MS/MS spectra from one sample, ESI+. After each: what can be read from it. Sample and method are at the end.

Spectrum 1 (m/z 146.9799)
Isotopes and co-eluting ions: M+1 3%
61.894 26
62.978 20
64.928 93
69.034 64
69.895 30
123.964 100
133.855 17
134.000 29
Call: Reads as inorganic or metal-containing ion. Elutes at 165 s.

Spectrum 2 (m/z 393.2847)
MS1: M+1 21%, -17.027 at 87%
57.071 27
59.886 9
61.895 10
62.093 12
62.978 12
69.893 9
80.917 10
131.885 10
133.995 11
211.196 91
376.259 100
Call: Ion formula probably C21H37N4O3+. A better scan would help confirm this. Some main peaks are unassigned, so the spectrum may be mixed. Elutes at 175 s.

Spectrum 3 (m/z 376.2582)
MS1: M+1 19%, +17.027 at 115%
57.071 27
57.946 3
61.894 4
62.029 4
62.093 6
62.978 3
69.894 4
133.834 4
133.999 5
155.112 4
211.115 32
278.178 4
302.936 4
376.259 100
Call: Ion formula probably C21H34N3O3+. Another ion of the same compound would help confirm this. Elutes at 175 s.

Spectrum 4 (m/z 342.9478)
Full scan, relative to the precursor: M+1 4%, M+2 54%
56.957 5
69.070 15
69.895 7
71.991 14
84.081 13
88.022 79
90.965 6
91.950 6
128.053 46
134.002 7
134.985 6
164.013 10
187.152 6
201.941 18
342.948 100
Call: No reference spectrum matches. No confident formula. Elutes at 175 s.

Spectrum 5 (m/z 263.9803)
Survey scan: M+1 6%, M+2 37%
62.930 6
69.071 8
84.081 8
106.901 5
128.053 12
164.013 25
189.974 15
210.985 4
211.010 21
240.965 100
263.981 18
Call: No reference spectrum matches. No confident formula. Elutes at 176 s.

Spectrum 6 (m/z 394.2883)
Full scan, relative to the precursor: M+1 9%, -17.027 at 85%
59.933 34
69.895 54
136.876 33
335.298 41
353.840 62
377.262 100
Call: Ion formula probably C21H37N4O3+. The selected precursor is its M+1 isotope peak. Elutes at 176 s.

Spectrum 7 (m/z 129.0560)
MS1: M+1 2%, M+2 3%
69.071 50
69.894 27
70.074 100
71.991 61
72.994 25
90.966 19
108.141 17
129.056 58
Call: Ion formula probably C6H10NS+. The selected precursor is its M+1 isotope peak. Elutes at 178 s.

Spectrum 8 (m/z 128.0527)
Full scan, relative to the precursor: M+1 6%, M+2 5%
69.071 100 C5H9+ (CHNS lost)
71.991 59 C2H2NS+ (C4H8 lost)
128.053 49 precursor
Call: The ion is C6H10NS+. Likely class: Isothiocyanates. Elutes at 178 s.

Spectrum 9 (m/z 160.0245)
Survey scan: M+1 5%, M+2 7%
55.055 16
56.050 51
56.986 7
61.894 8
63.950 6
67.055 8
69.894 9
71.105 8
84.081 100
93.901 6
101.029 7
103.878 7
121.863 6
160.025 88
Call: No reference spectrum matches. Ranked ion formulas (unconfirmed): C6H10NS2+ (score 0.79, explains 55%). Top candidate: [M+H]+ of C6H9NS2. Under C6H10NS2+: fragment formulas: 84.081 C5H10N+, 67.055 C5H7+, 56.050 C3H6N+, 55.055 C4H7+. Elutes at 179 s.

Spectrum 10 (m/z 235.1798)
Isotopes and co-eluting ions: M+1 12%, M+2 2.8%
58.066 5 C3H8N+
61.893 5
69.895 5
86.097 100 C5H12N+
214.846 12
235.180 19 precursor
Call: Likely formula C14H22N2O ([M+H]+, ion C14H23N2O+). A better scan would help confirm this. Elutes at 181 s.

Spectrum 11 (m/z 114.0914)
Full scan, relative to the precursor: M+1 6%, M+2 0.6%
54.032 10
64.090 9
69.070 14 C5H9+ (CH3NO lost)
69.896 9
79.055 23 C6H7+ (H2O + NH3 lost)
96.081 13 C6H10N+ (H2O lost)
114.092 100 precursor
Call: Tentatively Caprolactam, OC1=NCCCCC1 (C6H11NO, [M+H]+). Elutes at 209 s.
Candidates for C6H11NO [M+H]+, with the chance of each: Caprolactam, OC1=NCCCCC1 (59%); 2-iminocyclohexan-1-ol, N=C1CCCCC1O (6%); 4-aminocyclohex-3-en-1-ol, NC1=CCC(O)CC1 (5%); Cyclohexanone oxime, ON=C1CCCCC1 (5%); something else (25%)

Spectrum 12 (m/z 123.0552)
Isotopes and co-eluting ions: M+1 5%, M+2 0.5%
53.039 6 C4H5+ (C2H2N2O lost)
62.978 4
69.895 5
80.050 55 C5H6N+ (HNCO lost)
96.045 16 C5H6NO+ (HCN lost)
121.015 4
123.055 100 precursor
Call: Likely Nicotinamide, NC(=O)c1cccnc1 (C6H6N2O, [M+H]+). Likely class: Pyridines and derivatives. Elutes at 275 s.
Candidates for C6H6N2O [M+H]+, with the chance of each: Nicotinamide, NC(=O)c1cccnc1 (87%); Isonicotinamide, NC(=O)c1ccncc1 (4%); something else (9%)

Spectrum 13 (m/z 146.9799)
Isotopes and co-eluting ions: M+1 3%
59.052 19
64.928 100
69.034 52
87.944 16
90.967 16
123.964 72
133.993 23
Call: Reads as inorganic or metal-containing ion. Elutes at 320 s.

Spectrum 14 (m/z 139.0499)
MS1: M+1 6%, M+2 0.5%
62.978 26
67.923 21
69.894 35
85.908 16
93.045 67 C5H5N2+ (CH2O2 lost)
93.859 21
121.040 100 C6H5N2O+ (H2O lost)
139.051 98 precursor
Call: Tentatively Urocanic acid, O=C(O)C=Cc1cnc[nH]1 (C6H6N2O2, [M+H]+). Elutes at 525 s.
Candidates for C6H6N2O2 [M+H]+, with the chance of each: Urocanic acid, O=C(O)C=Cc1cnc[nH]1 (56%); 2-aminonicotinic acid, Nc1ncccc1C(=O)O (6%); 4-aminonicotinic acid, Nc1ccncc1C(=O)O (5%); something else (33%)

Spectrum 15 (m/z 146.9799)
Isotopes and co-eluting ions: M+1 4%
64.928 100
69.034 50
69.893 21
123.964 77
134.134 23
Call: Reads as inorganic or metal-containing ion. Elutes at 705 s.

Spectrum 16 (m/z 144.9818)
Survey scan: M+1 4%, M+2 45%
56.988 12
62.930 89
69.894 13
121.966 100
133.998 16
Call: Reads as inorganic or metal-containing ion. Elutes at 1011 s.

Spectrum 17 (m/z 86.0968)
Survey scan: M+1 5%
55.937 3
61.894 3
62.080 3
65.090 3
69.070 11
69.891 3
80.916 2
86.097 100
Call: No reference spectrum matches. No confident formula. Precursor loses NH3 to 69.070. Elutes at 1173 s.

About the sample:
Acquired on: Thermo Q Exactive Orbitrap
Run type: blank
Dataset: Exogenous L-serine supply protects against retinopathy of prematurity in a murine model
Accession: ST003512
